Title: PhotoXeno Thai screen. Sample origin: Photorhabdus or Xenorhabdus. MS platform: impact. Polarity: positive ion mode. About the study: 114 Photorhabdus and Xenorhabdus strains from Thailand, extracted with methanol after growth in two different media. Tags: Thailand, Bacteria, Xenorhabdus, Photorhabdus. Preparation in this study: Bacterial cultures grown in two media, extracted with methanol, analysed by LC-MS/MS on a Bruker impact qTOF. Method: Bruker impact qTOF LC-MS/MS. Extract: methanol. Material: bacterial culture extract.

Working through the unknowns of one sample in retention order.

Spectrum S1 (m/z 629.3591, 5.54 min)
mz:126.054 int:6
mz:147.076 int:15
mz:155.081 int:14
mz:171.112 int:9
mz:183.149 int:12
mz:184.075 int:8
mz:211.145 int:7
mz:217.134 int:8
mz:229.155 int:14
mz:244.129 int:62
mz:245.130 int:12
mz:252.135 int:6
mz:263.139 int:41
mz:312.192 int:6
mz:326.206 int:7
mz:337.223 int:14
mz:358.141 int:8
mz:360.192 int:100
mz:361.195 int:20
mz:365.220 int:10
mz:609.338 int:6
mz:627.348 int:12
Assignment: C32H49N6O7+; most likely C32H48N6O7 as [M+H]+. No structure assigned.
Peak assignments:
358.141 C18H20N3O5+
217.134 C13H17N2O+
184.075 C12H10NO+
183.149 C10H19N2O+
171.112 C8H15N2O2+
155.081 C7H11N2O2+
147.076 C5H11N2O3+
126.054 C6H8NO2+

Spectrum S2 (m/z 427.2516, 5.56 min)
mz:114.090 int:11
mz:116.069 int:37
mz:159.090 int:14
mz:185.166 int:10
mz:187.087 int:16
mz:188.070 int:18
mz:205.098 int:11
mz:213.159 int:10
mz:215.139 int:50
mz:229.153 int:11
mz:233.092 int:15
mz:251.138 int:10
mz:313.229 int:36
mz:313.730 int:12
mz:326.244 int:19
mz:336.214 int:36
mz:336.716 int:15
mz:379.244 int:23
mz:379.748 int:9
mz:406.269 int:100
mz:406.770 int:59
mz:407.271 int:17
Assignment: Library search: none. Formula: undetermined. By mass alone: 116.069 C5H10NO2+.

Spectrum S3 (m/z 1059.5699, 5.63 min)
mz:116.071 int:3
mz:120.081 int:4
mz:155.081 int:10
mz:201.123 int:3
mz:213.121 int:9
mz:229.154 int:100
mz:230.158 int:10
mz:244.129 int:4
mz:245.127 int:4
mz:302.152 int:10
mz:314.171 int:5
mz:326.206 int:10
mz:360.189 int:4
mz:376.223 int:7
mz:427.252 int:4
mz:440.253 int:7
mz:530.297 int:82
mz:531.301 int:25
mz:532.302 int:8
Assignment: Ion formula C54H79N10O12+; adduct and structure open.

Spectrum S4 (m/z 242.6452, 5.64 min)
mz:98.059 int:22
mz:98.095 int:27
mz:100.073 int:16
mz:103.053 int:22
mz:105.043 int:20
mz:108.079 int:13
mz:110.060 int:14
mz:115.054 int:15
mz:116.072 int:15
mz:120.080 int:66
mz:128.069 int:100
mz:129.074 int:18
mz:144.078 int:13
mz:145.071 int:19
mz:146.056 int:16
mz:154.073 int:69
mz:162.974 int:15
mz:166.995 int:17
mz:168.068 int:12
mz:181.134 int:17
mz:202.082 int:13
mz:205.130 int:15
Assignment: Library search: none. Formula: undetermined.

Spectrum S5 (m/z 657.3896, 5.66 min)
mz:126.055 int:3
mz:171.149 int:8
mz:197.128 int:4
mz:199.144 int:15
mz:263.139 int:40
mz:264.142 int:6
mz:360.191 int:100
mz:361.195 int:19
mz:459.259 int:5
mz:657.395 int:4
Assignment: [M+H]+ of C34H52N6O7; probably CC(C)C(N)C(=O)NC(C(=O)NC(C(=O)N1CCCC1C(=O)N1CCCC1C(=O)NC(Cc1ccccc1)C(=O)O)C(C)C)C(C)C or a near isomer.
Structure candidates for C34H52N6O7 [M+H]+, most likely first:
CC(C)C(N)C(=O)NC(C(=O)NC(C(=O)N1CCCC1C(=O)N1CCCC1C(=O)NC(Cc1ccccc1)C(=O)O)C(C)C)C(C)C (0.72)
something else (0.28)
Peak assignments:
657.395 precursor
459.259 C24H35N4O5+
199.144 C10H19N2O2+
197.128 C10H17N2O2+
171.149 C9H19N2O+

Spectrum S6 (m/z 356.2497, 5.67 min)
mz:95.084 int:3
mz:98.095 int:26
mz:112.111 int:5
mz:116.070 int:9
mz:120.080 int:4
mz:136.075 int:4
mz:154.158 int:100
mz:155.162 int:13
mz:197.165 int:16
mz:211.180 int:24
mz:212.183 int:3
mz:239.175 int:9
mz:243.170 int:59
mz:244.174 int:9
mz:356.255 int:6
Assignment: C18H34N3O4+; most likely C18H33N3O4 as [M+H]+. No structure assigned. This scan alone may not settle the call.
Peak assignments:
356.255 precursor
239.175 C13H23N2O2+
211.180 C12H23N2O+
197.165 C11H21N2O+
154.158 C10H20N+
136.075 C8H10NO+
120.080 C8H10N+
116.070 C5H10NO2+
112.111 C7H14N+
98.095 C6H12N+

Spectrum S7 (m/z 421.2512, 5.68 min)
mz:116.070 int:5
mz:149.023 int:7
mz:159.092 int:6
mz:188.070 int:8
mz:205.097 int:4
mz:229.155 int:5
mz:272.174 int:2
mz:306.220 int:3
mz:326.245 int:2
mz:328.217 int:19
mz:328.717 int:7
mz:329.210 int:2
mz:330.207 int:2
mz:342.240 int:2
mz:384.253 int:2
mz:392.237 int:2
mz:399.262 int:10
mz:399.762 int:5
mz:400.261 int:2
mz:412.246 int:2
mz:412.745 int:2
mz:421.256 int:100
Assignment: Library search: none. Formula: undetermined. By mass alone: 116.070 C5H10NO2+.

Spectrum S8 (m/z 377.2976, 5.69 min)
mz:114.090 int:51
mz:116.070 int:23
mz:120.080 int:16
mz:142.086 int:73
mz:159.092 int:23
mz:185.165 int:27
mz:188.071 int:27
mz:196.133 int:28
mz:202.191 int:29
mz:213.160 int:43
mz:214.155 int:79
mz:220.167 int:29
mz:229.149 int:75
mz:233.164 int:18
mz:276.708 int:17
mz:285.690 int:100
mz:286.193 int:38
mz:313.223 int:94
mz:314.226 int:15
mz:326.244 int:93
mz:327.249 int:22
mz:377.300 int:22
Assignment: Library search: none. Formula: undetermined. By mass alone: 116.070 C5H10NO2+.
